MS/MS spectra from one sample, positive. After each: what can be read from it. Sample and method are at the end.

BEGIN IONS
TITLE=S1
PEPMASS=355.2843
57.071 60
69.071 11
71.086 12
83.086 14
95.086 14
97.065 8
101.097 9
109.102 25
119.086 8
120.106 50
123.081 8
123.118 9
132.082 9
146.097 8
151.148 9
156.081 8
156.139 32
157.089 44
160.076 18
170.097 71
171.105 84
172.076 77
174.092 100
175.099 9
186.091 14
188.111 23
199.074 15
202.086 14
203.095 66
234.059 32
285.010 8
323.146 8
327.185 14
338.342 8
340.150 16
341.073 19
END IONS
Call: Low-mass fragments fit 156.081 C11H10N+, 146.097 C10H12N+, 132.082 C9H10N+, 123.118 C9H15+, 123.081 C8H11O+, 119.086 C9H11+, 109.102 C8H13+, 101.097 C6H13O+, 97.065 C6H9O+, 95.086 C7H11+, 83.086 C6H11+, 71.086 C5H11+, 69.071 C5H9+, 57.071 C4H9+. Formula: undetermined. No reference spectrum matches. RT 29.9 min.

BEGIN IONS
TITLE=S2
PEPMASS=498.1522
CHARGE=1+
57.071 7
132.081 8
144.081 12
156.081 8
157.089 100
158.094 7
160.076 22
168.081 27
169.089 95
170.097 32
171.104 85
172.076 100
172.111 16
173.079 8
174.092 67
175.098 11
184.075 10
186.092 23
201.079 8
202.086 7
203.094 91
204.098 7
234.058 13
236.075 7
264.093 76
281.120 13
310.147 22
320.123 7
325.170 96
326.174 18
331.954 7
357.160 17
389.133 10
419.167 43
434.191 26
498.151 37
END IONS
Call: Low-mass fragments fit 156.081 C11H10N+, 144.081 C10H10N+, 132.081 C9H10N+, 57.071 C4H9+. Formula: undetermined. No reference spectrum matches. RT 29.9 min.

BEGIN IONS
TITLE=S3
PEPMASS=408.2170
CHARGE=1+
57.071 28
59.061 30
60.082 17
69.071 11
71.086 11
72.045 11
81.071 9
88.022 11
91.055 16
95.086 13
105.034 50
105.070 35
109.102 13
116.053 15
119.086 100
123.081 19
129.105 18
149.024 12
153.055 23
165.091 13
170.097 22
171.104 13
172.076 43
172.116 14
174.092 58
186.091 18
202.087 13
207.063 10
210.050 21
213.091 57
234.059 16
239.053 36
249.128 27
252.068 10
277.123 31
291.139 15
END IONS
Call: Tentative formulas, best first: C25H30NO4+ (74% of fragment height). Assuming C25H30NO4+: fragments: 291.139 C20H19O2+, 277.123 C19H17O2+, 249.128 C18H17O+, 213.091 C14H13O2+, 202.087 C12H12NO2+, 172.076 C11H10NO+, 165.091 C10H13O2+, 153.055 C8H9O3+, 149.024 C8H5O3+, 123.081 C8H11O+, 119.086 C9H11+, 109.102 C8H13+, 105.070 C8H9+, 105.034 C7H5O+, 95.086 C7H11+, 91.055 C7H7+, 81.071 C6H9+, 72.045 C3H6NO+, 71.086 C5H11+, 69.071 C5H9+, 60.082 C3H10N+, 57.071 C4H9+. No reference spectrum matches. RT 29.9 min.

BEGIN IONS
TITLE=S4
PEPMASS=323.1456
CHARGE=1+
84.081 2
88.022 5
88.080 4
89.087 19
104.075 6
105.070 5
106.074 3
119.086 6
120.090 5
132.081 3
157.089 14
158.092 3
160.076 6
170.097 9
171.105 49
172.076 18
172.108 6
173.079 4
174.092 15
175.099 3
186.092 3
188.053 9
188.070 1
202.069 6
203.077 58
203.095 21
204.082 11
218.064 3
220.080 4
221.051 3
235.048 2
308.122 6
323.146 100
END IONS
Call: Low-mass fragments fit 119.086 C9H11+, 105.070 C8H9+. Formula: undetermined. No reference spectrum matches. RT 29.9 min.

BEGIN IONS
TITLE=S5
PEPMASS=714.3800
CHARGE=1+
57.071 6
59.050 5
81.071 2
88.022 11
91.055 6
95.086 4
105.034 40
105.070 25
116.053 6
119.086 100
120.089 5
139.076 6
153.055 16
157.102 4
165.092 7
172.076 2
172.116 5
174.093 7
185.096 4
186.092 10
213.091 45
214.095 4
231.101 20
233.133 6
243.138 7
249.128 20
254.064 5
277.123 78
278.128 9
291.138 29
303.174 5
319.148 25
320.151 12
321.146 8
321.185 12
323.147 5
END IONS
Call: Low-mass fragments fit 119.086 C9H11+, 105.070 C8H9+, 91.055 C7H7+, 57.071 C4H9+. Formula: undetermined. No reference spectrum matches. RT 29.9 min.

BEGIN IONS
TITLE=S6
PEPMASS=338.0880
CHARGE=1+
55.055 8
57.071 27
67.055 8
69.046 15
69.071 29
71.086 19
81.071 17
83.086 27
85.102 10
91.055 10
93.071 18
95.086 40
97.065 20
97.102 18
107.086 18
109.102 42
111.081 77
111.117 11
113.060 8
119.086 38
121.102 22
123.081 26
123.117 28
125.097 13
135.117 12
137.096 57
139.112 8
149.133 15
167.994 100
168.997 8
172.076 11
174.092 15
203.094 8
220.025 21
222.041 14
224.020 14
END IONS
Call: Tentative formulas, best first: C15H16NO8+ (96% of fragment height); C16H20NO3S2+ (96% of fragment height). Assuming C15H16NO8+: main product ions: 224.020 C9H6NO6+, 222.041 C10H8NO5+, 220.025 C10H6NO5+, 172.076 C11H10NO+, 137.096 C9H13O+, 123.081 C8H11O+, 121.102 C9H13+, 119.086 C9H11+, 113.060 C6H9O2+, 111.081 C7H11O+, 107.086 C8H11+, 97.065 C6H9O+, 95.086 C7H11+, 93.071 C7H9+, 91.055 C7H7+, 83.086 C6H11+, 81.071 C6H9+, 71.086 C5H11+, 69.071 C5H9+, 67.055 C5H7+, 57.071 C4H9+, 55.055 C4H7+. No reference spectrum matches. RT 29.8 min.

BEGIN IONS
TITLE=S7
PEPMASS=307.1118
57.071 25 C4H9+
69.071 5 C5H9+
71.086 4 C5H11+
81.071 4 C6H9+
83.086 4 C6H11+
84.081 23 C5H10N+
95.086 7 C7H11+
100.076 3
109.102 7 C8H13+
119.086 7 C9H11+
121.102 4 C9H13+
123.117 6 C9H15+
156.139 16
157.089 25 C11H11N+•
158.092 4
159.044 4 C10H7O2+
167.994 10
170.097 11
171.105 15
172.076 100 C11H10NO+
173.080 10
174.092 17
175.040 3
186.092 9 C12H12NO+
203.094 4
220.991 20
221.051 4
221.994 8
223.007 14
224.010 4
234.059 7 C12H12NO2S+ loss of C3H7NO
251.085 3
292.125 35
293.127 4
300.101 6
307.112 22 C15H19N2O3S+ (precursor)
END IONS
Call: Best ion formula, uncertain: C15H19N2O3S+. (p = 0.75). RT 29.9 min.

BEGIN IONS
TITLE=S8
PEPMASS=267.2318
57.071 67 C4H9+
69.071 48 C5H9+
71.086 27 C5H11+
81.071 34 C6H9+
83.086 41 C6H11+
85.066 32 C5H9O+
85.102 13 C6H13+
88.022 16
95.086 67 C7H11+
97.102 25 C7H13+
98.985 15
99.045 22 C5H7O2+
107.086 29 C8H11+
109.102 100 C8H13+
111.117 15 C8H15+
119.086 25 C9H11+
121.102 36 C9H13+
123.117 51 C9H15+
127.112 14 C8H15O+
135.117 33 C10H15+
137.133 19 C10H17+
149.024 13
150.027 16
151.148 17 C11H19+
161.133 13
167.994 27
175.149 15
179.143 14 C12H19O+ loss of C5H12O
183.102 28
187.099 15
191.180 22 C14H23+ loss of C3H8O2
225.023 30
226.016 19
231.212 17 C17H27+ loss of 2 H2O
233.133 27
252.064 27
END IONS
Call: Ion C17H31O2+, likely [M+H]+ of C17H30O2; structure open. (p = 0.76). RT 29.8 min.

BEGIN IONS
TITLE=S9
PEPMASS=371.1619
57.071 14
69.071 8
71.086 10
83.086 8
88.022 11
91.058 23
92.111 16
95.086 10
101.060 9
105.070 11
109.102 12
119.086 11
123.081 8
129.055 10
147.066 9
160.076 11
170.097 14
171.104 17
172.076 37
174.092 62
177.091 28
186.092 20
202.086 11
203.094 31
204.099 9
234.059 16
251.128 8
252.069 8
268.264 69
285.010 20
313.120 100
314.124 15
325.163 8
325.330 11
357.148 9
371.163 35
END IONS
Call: Low-mass fragments fit 129.055 C6H9O3+, 119.086 C9H11+, 109.102 C8H13+, 105.070 C8H9+, 101.060 C5H9O2+, 95.086 C7H11+, 83.086 C6H11+, 71.086 C5H11+, 69.071 C5H9+, 57.071 C4H9+. Formula: undetermined. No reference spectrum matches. RT 29.8 min.

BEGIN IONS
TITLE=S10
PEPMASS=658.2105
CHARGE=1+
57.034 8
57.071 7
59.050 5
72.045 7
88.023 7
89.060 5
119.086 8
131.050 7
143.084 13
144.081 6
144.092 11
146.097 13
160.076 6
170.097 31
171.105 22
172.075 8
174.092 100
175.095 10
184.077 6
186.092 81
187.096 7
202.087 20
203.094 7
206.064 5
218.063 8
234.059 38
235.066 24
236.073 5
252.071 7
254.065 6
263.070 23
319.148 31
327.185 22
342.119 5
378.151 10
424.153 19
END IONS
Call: Low-mass fragments fit 146.097 C10H12N+, 144.081 C10H10N+, 119.086 C9H11+, 89.060 C4H9O2+, 72.045 C3H6NO+, 59.050 C3H7O+, 57.071 C4H9+, 57.034 C3H5O+. Formula: undetermined. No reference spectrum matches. RT 29.9 min.

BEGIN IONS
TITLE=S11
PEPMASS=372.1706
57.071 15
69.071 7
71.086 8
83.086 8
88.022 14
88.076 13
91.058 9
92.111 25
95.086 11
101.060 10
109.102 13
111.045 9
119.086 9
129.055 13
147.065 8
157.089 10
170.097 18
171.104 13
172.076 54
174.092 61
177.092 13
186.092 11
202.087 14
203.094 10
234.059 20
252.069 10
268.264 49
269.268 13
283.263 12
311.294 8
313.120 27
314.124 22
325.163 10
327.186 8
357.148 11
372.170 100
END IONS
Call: Low-mass fragments fit 119.086 C9H11+, 111.045 C6H7O2+, 109.102 C8H13+, 101.060 C5H9O2+, 95.086 C7H11+, 88.076 C4H10NO+, 83.086 C6H11+, 71.086 C5H11+, 69.071 C5H9+, 57.071 C4H9+. Formula: undetermined. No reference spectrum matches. RT 29.8 min.

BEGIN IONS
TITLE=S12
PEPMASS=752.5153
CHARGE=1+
57.071 46 C4H9+ (piece *C(C)(C)C)
59.050 4
69.070 2
71.086 3
73.065 3
83.086 3
85.102 2
87.045 24 C4H7O2+
89.060 100 C4H9O2+ (piece *CCOCCO)
90.064 2
95.086 3
109.101 3
117.091 3
121.065 15 C8H9O+
131.071 4 C6H11O3+
133.086 46 C6H13O3+ (piece *CCOCCOCCO)
135.081 3
147.081 11 C10H11O+
149.096 6 C10H13O+
163.112 2
165.092 11 C10H13O2+
177.112 6 C8H17O4+ (piece *CCOCCOCCOCCO)
186.091 5
191.107 2
233.191 31 C16H25O+ (piece *CCOc1ccc(C(C)(C)CC(C)(C)C)cc1)
234.193 2
254.065 5
277.217 26 C18H29O2+ (piece *CCOCCOc1ccc(C(C)(C)CC(C)(C)C)cc1)
278.220 3
319.148 6
END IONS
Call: [M+NH4]+ of C38H70O13, probably CC(C)(C)CC(C)(C)c1ccc(OCCOCCOCCOCCOCCOCCOCCOCCOCCOCCOCCOCCO)cc1. Likely class: Benzene and substituted derivatives. (p = 0.75). RT 29.8 min.
Structure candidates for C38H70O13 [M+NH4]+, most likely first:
- CC(C)(C)CC(C)(C)c1ccc(OCCOCCOCCOCCOCCOCCOCCOCCOCCOCCOCCOCCO)cc1: 0.75
- CCCCCCCCc1ccc(OCCOCCOCCOCCOCCOCCOCCOCCOCCOCCOCCOCCO)cc1: 0.04
- something else: 0.21

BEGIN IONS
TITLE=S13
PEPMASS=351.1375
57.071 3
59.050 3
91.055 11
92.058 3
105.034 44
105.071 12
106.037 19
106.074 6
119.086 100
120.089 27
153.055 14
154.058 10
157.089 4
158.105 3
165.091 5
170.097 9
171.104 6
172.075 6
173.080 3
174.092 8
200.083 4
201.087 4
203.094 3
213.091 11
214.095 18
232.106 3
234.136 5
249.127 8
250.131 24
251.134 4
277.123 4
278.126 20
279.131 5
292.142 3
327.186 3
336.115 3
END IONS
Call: Tentative formulas, best first: C17H23N2O4S+ (75% of fragment height). The first would be C17H22N2O4S as [M+H]+. Assuming C17H23N2O4S+: main product ions: 165.091 C10H13O2+, 153.055 C8H9O3+, 119.086 C9H11+, 105.071 C8H9+, 105.034 C7H5O+, 91.055 C7H7+. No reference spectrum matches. RT 29.8 min.

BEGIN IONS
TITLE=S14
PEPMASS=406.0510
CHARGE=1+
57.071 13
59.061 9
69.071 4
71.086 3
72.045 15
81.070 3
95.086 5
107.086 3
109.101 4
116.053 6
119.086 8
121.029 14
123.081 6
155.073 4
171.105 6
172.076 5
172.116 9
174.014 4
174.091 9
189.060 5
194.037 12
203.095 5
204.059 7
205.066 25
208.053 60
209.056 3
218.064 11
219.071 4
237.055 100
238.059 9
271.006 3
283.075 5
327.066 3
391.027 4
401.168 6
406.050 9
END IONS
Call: Low-mass fragments fit 123.081 C8H11O+, 119.086 C9H11+, 72.045 C3H6NO+, 59.061 C2H7N2+, 57.071 C4H9+. Formula: undetermined. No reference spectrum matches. RT 29.8 min.

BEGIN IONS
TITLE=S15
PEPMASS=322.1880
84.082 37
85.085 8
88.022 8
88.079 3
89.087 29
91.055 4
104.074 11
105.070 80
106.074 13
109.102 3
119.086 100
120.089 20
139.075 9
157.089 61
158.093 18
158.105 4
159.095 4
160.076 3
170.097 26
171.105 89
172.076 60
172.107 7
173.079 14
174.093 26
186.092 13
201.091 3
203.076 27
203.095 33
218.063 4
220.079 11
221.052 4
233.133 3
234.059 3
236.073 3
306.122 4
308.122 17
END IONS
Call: Low-mass fragments fit 119.086 C9H11+, 105.070 C8H9+, 84.082 C5H10N+. Often a marker: 84.082 (lysine or pipecolate immonium); isomers are possible. Formula: undetermined. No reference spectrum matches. RT 29.9 min.

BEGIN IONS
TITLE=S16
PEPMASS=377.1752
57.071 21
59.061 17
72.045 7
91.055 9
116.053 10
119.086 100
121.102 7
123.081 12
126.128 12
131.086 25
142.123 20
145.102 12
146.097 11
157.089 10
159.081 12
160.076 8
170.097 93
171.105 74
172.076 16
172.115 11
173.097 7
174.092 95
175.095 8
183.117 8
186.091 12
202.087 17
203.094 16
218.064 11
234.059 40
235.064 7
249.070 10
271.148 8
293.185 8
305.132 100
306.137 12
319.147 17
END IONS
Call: Low-mass fragments fit 146.097 C10H12N+, 145.102 C11H13+, 142.123 C8H16NO+, 131.086 C10H11+, 126.128 C8H16N+, 123.081 C8H11O+, 121.102 C9H13+, 119.086 C9H11+, 91.055 C7H7+, 72.045 C3H6NO+, 59.061 C2H7N2+, 57.071 C4H9+. Formula: undetermined. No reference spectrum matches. RT 29.9 min.

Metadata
Source given for the study: environmental samples
Study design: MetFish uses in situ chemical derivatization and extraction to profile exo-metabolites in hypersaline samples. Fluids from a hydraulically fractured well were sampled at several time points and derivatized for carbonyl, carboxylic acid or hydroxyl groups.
This injection: method: amino acid targeted analysis; material: fracking fluid
Data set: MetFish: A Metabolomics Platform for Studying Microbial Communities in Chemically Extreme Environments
